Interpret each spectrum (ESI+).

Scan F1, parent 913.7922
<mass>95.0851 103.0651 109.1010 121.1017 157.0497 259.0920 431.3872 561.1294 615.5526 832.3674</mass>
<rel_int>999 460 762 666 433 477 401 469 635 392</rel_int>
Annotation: Ion formula probably C57H105N2O6+. Another ion of the same compound would help confirm this. It comes off at 1636 s.
Peak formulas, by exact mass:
- m/z 95.0851 C7H11+
- m/z 109.1010 C8H13+
- m/z 121.1017 C9H13+
- m/z 157.0497 C7H9O4+
- m/z 259.0920 C10H15N2O6+
- m/z 431.3872 C29H51O2+
- m/z 615.5526 C37H75O6+

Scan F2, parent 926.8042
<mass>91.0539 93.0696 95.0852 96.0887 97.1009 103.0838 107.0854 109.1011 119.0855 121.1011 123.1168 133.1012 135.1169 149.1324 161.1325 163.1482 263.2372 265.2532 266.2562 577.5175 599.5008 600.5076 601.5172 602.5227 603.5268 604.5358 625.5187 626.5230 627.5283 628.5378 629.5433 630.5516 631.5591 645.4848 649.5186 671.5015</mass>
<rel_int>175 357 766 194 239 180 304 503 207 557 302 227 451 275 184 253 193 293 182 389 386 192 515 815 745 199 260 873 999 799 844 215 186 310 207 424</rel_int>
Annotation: Ion formula C59H106NO6+; adduct and structure open. The selected precursor is its M+2 isotope peak. It comes off at 1636 s.

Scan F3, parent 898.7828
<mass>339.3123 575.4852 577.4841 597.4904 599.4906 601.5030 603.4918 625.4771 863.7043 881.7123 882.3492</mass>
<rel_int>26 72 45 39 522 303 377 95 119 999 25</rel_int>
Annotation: Ion formula probably C57H104NO6+. It comes off at 1638 s.

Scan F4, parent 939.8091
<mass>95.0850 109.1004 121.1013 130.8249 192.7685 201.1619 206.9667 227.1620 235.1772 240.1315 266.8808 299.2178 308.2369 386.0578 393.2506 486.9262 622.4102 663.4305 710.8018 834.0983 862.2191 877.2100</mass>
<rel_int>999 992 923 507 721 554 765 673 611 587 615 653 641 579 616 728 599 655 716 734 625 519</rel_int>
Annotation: Ion formula probably C59H107N2O6+. Another ion of the same compound would help confirm this. It comes off at 1638 s.

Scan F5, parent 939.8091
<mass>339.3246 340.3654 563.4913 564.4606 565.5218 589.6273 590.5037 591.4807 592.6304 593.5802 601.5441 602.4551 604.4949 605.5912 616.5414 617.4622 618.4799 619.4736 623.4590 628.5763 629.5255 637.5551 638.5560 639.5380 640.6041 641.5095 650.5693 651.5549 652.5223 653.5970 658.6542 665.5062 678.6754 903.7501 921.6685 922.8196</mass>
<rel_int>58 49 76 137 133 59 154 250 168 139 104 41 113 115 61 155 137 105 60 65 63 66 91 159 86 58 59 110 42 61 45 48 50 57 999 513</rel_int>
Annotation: Ion formula probably C59H107N2O6+. Another ion of the same compound would help confirm this. It comes off at 1639 s.

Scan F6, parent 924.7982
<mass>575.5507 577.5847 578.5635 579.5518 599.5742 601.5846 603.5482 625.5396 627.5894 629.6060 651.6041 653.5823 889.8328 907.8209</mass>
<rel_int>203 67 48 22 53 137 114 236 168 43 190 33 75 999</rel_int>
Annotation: Ion formula probably C59H106NO6+. It comes off at 1640 s.

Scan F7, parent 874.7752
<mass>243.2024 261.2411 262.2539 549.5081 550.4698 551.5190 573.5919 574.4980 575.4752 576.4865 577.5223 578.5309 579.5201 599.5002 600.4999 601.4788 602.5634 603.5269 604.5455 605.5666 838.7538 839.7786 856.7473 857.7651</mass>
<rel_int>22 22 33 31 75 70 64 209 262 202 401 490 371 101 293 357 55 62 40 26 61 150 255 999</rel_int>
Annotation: Ion formula probably C55H102NO6+. The selected precursor is its M+2 isotope peak. It comes off at 1641 s.

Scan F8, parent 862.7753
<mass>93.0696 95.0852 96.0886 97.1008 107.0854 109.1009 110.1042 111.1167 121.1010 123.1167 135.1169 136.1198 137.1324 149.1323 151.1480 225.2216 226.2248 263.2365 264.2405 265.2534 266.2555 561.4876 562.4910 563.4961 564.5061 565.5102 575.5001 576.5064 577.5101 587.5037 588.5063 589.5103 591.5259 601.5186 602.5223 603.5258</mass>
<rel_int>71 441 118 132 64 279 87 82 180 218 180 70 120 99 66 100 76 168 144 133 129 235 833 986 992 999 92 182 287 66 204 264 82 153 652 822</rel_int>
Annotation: Ion formula probably C54H102NO6+. The selected precursor is its M+2 isotope peak. It comes off at 1641 s.

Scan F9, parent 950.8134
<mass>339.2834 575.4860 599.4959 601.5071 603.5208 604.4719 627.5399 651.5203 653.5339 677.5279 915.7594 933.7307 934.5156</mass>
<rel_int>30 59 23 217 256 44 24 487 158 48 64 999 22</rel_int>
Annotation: Ion formula C61H108NO6+; adduct and structure open. A better scan would help confirm this. It comes off at 1643 s.

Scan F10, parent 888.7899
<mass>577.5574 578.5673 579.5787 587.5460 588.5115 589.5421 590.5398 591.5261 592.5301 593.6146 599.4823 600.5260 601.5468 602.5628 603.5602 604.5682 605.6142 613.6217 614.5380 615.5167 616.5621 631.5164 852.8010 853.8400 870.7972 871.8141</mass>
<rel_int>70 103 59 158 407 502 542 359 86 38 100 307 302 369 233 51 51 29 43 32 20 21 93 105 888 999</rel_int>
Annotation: Ion formula C56H104NO6+; adduct and structure open. The selected precursor is its M+2 isotope peak. It comes off at 1643 s.

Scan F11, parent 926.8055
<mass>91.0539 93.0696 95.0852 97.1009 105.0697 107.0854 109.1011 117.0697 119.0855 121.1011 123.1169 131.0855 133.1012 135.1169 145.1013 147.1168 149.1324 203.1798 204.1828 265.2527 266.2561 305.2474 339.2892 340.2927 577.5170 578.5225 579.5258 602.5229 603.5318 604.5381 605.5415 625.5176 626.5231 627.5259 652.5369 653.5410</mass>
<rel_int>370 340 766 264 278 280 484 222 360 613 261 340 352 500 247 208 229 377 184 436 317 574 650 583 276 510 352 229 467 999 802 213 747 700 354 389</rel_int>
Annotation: Ion formula C59H106NO6+; adduct and structure open. Likely class: Glycerolipids. The selected precursor is its M+2 isotope peak. It comes off at 1644 s.

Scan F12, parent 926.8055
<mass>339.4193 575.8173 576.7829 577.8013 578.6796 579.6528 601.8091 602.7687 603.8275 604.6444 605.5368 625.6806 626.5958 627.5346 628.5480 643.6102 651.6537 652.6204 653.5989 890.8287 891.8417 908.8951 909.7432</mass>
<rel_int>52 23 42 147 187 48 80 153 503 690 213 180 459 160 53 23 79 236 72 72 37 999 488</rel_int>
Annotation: Ion formula C59H106NO6+; adduct and structure open. The selected precursor is its M+2 isotope peak. It comes off at 1645 s.

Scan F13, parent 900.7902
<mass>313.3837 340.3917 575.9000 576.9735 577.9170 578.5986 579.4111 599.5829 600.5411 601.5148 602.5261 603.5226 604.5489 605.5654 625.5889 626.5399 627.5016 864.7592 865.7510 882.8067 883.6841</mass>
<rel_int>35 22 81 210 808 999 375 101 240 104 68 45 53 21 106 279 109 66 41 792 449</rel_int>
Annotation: Ion formula C57H104NO6+; adduct and structure open. The selected precursor is its M+2 isotope peak. It comes off at 1645 s.

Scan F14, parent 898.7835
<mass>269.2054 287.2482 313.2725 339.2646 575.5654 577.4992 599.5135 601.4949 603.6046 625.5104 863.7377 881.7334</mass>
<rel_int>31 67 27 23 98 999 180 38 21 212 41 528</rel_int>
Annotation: Ion formula C57H104NO6+; adduct and structure open. Some main peaks are unassigned, so the spectrum may be mixed. It comes off at 1647 s.

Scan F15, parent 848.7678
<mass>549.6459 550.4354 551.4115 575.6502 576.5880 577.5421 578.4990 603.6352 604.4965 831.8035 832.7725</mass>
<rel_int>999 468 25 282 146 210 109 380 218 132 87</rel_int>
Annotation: Ion formula probably C53H102NO6+. It comes off at 1647 s.

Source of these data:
Organism: Homo sapiens
Extract: modified Folch chloroform/methanol
Method: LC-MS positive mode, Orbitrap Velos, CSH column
Material: plasma
Dataset: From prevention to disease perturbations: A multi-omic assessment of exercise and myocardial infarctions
